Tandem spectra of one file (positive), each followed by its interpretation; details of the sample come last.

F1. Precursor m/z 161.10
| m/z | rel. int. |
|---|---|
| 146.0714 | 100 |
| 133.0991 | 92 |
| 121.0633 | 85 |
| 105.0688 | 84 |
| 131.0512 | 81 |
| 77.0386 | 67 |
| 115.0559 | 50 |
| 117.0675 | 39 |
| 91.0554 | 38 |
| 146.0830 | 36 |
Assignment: No annotation. RT = 14.2 min

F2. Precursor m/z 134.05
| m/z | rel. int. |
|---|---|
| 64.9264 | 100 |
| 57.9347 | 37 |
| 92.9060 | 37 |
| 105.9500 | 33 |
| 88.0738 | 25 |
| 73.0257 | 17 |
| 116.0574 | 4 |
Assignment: Reads as inorganic or metal-containing ion. Confidence 0.80. RT = 14.3 min

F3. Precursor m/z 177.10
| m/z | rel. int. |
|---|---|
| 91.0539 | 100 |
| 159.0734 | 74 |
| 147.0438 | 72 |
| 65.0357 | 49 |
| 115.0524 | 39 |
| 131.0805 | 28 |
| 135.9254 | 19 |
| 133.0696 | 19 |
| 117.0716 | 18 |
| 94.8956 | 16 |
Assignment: Fragments with one fitting formula: 91.0539 C7H7+. RT = 14.3 min

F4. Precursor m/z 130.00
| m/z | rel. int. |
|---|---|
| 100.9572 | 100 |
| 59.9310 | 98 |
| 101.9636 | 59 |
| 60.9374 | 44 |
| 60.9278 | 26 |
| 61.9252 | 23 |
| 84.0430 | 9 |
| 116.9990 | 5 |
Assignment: Reads as inorganic or metal-containing ion. Confidence 0.80. RT = 14.3 min

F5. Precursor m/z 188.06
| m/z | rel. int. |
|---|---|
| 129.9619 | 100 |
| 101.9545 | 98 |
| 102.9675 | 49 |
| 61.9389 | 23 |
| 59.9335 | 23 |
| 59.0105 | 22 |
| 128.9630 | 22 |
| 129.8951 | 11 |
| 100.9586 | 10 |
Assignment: Reads as inorganic or metal-containing ion. Confidence 0.80. RT = 14.3 min

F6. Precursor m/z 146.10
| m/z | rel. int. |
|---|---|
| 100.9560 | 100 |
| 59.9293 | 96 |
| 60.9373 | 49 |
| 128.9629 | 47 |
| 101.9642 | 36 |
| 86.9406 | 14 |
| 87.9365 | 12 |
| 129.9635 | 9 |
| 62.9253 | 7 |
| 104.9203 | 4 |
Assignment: Reads as inorganic or metal-containing ion. Confidence 0.80. RT = 14.3 min

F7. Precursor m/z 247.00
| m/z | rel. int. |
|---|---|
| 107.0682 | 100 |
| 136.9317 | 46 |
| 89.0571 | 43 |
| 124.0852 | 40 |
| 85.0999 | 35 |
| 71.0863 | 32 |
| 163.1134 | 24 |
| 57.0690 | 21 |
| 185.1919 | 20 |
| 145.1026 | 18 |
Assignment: Reads as inorganic or metal-containing ion. This scan alone may not settle the call. Confidence 0.78. RT = 14.3 min

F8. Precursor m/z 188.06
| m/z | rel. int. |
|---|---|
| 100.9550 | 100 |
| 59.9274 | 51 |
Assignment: Reads as inorganic or metal-containing ion. This scan alone may not settle the call. Confidence 0.78. RT = 14.4 min

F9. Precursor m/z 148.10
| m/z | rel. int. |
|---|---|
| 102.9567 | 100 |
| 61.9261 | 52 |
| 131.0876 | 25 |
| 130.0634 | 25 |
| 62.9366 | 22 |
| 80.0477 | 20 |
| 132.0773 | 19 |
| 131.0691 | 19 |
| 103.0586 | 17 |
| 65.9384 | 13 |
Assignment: Reads as inorganic or metal-containing ion. Confidence 0.80. RT = 14.5 min

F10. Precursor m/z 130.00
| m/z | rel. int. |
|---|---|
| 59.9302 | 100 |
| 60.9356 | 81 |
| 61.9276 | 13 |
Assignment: Reads as inorganic or metal-containing ion. This scan alone may not settle the call. Confidence 0.78. RT = 14.7 min

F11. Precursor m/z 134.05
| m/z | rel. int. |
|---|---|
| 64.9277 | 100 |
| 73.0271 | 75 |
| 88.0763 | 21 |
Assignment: Reads as inorganic or metal-containing ion. This scan alone may not settle the call. Confidence 0.78. RT = 14.7 min

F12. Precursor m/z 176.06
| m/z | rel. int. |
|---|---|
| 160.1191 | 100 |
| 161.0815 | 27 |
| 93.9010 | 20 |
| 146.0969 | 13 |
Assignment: Reads as inorganic or metal-containing ion. This scan alone may not settle the call. Confidence 0.78. RT = 14.8 min

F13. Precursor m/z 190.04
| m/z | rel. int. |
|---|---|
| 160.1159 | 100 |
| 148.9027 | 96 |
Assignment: Reads as inorganic or metal-containing ion. This scan alone may not settle the call. Confidence 0.78. RT = 14.9 min

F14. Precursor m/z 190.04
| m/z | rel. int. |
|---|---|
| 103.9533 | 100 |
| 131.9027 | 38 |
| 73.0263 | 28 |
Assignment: Reads as inorganic or metal-containing ion. This scan alone may not settle the call. Confidence 0.78. RT = 14.9 min

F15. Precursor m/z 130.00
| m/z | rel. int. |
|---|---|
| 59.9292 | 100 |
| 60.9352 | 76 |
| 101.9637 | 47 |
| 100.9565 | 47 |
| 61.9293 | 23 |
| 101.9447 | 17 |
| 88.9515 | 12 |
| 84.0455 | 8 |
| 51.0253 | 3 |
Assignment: Reads as inorganic or metal-containing ion. Confidence 0.80. RT = 14.9 min

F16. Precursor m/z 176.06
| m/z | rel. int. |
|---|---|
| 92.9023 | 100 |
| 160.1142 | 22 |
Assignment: Reads as inorganic or metal-containing ion. This scan alone may not settle the call. Confidence 0.78. RT = 14.9 min

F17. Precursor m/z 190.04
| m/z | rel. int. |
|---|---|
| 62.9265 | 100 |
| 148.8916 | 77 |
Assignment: Reads as inorganic or metal-containing ion. This scan alone may not settle the call. Confidence 0.78. RT = 14.9 min

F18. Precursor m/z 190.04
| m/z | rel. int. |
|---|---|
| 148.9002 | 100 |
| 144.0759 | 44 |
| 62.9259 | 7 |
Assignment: Reads as inorganic or metal-containing ion. This scan alone may not settle the call. Confidence 0.78. RT = 15.0 min

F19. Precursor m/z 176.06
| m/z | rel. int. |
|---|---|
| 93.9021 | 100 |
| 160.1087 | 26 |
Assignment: Reads as inorganic or metal-containing ion. This scan alone may not settle the call. Confidence 0.78. RT = 15.1 min

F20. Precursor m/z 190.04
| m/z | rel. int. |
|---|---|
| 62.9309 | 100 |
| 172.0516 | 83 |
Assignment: Reads as inorganic or metal-containing ion. This scan alone may not settle the call. Confidence 0.78. RT = 15.1 min

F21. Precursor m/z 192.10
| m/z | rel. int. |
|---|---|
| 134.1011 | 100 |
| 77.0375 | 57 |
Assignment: Reads as inorganic or metal-containing ion. This scan alone may not settle the call. Confidence 0.78. RT = 15.1 min

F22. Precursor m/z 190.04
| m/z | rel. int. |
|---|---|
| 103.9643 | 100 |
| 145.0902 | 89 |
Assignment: Reads as inorganic or metal-containing ion. This scan alone may not settle the call. Confidence 0.78. RT = 15.1 min

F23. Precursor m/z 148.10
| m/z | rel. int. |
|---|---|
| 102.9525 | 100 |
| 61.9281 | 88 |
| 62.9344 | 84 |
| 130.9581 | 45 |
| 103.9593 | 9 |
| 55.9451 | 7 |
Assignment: Reads as inorganic or metal-containing ion. Confidence 0.80. RT = 15.1 min

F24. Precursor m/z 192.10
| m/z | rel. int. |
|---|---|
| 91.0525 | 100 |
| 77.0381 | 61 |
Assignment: Reads as inorganic or metal-containing ion. This scan alone may not settle the call. Confidence 0.78. RT = 15.2 min

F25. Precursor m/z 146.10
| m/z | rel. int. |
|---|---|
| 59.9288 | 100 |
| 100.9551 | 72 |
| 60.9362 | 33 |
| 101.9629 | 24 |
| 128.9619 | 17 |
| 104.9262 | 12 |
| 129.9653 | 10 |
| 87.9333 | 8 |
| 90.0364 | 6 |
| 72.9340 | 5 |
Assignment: Reads as inorganic or metal-containing ion. Confidence 0.80. RT = 15.2 min

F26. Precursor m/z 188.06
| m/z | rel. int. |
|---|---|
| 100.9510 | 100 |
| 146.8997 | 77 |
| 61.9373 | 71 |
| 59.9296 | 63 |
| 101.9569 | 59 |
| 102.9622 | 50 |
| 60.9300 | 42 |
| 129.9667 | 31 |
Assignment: Reads as inorganic or metal-containing ion. Confidence 0.80. RT = 15.2 min

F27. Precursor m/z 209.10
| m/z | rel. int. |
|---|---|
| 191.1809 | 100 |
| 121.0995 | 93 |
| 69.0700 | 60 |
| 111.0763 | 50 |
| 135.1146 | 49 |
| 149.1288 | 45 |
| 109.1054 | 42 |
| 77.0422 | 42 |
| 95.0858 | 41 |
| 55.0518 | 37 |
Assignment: Reads as inorganic or metal-containing ion. This scan alone may not settle the call. Confidence 0.78. RT = 15.2 min

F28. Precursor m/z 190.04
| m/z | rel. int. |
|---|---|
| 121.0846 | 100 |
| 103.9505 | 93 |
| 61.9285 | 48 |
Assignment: Reads as inorganic or metal-containing ion. This scan alone may not settle the call. Confidence 0.78. RT = 15.3 min

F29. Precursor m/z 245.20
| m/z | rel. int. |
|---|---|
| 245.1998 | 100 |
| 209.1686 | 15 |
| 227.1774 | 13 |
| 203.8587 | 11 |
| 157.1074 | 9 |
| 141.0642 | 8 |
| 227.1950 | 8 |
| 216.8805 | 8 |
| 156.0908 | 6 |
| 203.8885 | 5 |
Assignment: Reads as inorganic or metal-containing ion. This scan alone may not settle the call. Confidence 0.78. RT = 15.3 min

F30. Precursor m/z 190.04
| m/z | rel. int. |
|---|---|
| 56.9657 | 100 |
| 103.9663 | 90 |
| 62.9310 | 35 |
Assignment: Reads as inorganic or metal-containing ion. This scan alone may not settle the call. Confidence 0.78. RT = 15.3 min

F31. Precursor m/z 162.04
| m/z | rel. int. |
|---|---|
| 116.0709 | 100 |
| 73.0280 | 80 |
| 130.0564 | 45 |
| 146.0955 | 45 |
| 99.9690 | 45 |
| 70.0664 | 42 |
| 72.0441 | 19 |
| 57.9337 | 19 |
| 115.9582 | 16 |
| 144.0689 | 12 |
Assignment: Fragments with one fitting formula: 73.0280 C3H5O2+, 72.0441 C3H6NO+. RT = 15.4 min

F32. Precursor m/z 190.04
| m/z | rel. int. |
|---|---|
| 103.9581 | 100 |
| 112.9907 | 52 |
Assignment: Reads as inorganic or metal-containing ion. This scan alone may not settle the call. Confidence 0.78. RT = 15.4 min

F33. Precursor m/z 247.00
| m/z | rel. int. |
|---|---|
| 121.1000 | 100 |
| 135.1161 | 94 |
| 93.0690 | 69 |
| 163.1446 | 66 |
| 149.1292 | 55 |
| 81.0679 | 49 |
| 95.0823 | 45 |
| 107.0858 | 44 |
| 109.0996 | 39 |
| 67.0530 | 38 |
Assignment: Reads as inorganic or metal-containing ion. This scan alone may not settle the call. Confidence 0.78. RT = 15.4 min

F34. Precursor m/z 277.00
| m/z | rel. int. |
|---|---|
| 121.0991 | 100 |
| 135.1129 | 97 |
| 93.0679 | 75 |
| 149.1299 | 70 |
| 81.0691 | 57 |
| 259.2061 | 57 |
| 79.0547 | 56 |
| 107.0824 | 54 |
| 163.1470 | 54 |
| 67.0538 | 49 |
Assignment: Fragments with one fitting formula: 79.0547 C6H7+, 67.0538 C5H7+. RT = 15.4 min

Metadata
Species: Mus musculus
MS platform: ABI Sciex 5600 TripleTOF
Study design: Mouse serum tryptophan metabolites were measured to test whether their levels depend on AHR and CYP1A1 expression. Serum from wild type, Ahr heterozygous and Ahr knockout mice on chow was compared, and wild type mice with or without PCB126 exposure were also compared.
Sample metadata: treatment: untreated control; material: serum; genotype: wild type; chromatography: Reversed phase; ACQUITY UPLC BEH C18 (100 x 2.1mm,1.7um)
Title: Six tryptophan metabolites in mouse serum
